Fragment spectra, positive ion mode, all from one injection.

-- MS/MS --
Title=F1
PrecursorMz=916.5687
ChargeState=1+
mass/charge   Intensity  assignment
    73.0650          30
    87.0441         240   C4H7O2+
    89.0597        1000   C4H9O2+
   117.0909          30
   131.0701          57  C6H11O3+
   133.0858         532
   175.0963          32
   177.1120         124  C8H17O4+
   447.3468          21
Interpretation: Likely OCCOCCOCCOCCOCCOCCOCCOCCOCCOCCOCCOCCOCCOCCOCCOCCOCCOCCOCCOCCO (C40H82O21, [M+NH4]+). Likely class: Organooxygen compounds. tR 210 s.
Chance of each structure for C40H82O21 [M+NH4]+: OCCOCCOCCOCCOCCOCCOCCOCCOCCOCCOCCOCCOCCOCCOCCOCCOCCOCCOCCOCCO, p=77%; something else, p=23%

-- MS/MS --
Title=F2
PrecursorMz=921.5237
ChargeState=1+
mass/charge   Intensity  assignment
    79.0544          84     C6H7+
    81.0335         177    C5H5O+
    81.0701          45     C6H9+
    83.0491         104    C5H7O+
    87.0441          50   C4H7O2+
    89.0597         264   C4H9O2+
    91.0542          49     C7H7+
    95.0843          47
   131.0850          62   C10H11+
   133.0862          90
   145.1017          51   C11H13+
   175.9050          44
   197.9903          46
   230.2819          51
   473.1530          55
   921.5188        1000 C40H82NaO21+ (precursor)
Interpretation: Tentatively OCCOCCOCCOCCOCCOCCOCCOCCOCCOCCOCCOCCOCCOCCOCCOCCOCCOCCOCCOCCO (C40H82O21, [M+Na]+). This scan alone may not settle the call. tR 210 s.
Chance of each structure for C40H82O21 [M+Na]+: OCCOCCOCCOCCOCCOCCOCCOCCOCCOCCOCCOCCOCCOCCOCCOCCOCCOCCOCCOCCO, p=60%; something else, p=40%

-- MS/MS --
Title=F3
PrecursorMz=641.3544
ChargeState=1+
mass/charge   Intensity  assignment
    55.0547          20
    83.0856          59    C6H11+
   108.0807         199   C7H10N+
   126.0912         201  C7H12NO+
   136.0757          43  C8H10NO+
   150.0913         382  C9H12NO+
   168.1019         768 C9H14NO2+
   169.1057          32
   178.0862         382 C10H12NO2+
   179.0904          22
   196.0967         243 C10H14NO3+
   233.1644          33
   261.1591          26
   275.1749         347 C16H23N2O2+
   276.1786          25
   285.1596          25
   293.1852         134 C16H25N2O3+
   303.1695         570 C17H23N2O3+
   304.1729          61
   321.1804        1000 C17H25N2O4+
   322.1840          90
Interpretation: Ion formula probably C34H49N4O8+. Another ion of the same compound would help confirm this. tR 219 s.

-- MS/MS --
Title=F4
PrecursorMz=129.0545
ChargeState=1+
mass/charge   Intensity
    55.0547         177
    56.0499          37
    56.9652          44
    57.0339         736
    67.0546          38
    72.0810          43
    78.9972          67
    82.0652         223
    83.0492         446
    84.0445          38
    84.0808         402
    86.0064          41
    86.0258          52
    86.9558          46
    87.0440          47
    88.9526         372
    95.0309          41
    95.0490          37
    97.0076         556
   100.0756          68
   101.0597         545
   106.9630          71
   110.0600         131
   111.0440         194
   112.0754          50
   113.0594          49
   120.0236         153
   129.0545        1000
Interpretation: Losses from the precursor: H2O to 111.0440, CO to 101.0597, CH2O2 to 83.0492, C2H2O3 to 55.0547. By mass alone: 87.0440 C4H7O2+, 84.0445 C4H6NO+, 83.0492 C5H7O+, 67.0546 C5H7+, 57.0339 C3H5O+, 55.0547 C4H7+. tR 239 s.

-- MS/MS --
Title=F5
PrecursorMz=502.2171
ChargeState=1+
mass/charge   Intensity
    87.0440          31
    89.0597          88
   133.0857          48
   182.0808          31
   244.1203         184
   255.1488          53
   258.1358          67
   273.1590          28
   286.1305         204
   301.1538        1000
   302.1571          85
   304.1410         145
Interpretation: By mass alone: 89.0597 C4H9O2+. Ranked ion formulas (unconfirmed): C25H32N3O8+ (score 0.08, explains 97%). tR 241 s.

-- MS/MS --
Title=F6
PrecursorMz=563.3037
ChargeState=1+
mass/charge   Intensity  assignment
    58.0417          10
    67.0157          14  C2H4NaO+
    73.0286          37   C3H5O2+
    73.0650          12    C4H9O+
    80.0547          17
    87.0441          37   C4H7O2+
    89.0597         238   C4H9O2+
   102.0675          19
   117.0911           7
   124.0805          11
   131.0704           7
   133.0858         121
   134.0891           8
   137.0620           5
   144.0771          14
   155.0993           7
   166.0899          14
   177.1120          44  C8H17O4+
   188.1031          13
   210.1156          12
   221.1382           9
   283.1746           9
   375.1992          16
   563.3032        1000 C25H48NaO12+ (precursor)
Interpretation: Likely formula C25H48O12 ([M+Na]+, ion C25H48NaO12+). Another ion of the same compound would help confirm this. tR 242 s.

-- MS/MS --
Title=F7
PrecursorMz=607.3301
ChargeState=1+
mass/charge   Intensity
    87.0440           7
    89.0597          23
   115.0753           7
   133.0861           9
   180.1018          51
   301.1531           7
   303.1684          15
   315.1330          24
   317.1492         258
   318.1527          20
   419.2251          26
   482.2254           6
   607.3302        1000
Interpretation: Ion formula probably C29H51O13+. This scan alone may not settle the call. tR 243 s.

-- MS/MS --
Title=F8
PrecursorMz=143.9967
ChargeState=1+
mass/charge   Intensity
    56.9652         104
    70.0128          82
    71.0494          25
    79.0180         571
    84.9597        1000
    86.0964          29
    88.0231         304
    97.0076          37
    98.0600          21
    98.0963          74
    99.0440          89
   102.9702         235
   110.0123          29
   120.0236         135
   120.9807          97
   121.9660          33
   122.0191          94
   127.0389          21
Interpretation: Likely inorganic or metal-containing ion. This scan alone may not settle the call. tR 245 s.

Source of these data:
Sample origin: Homo sapiens
Instrument: Q Exactive
Study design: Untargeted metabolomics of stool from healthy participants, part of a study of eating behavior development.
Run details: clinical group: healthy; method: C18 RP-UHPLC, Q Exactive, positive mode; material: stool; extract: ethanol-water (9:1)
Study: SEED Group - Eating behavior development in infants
Tags: Metabolomics
Accession: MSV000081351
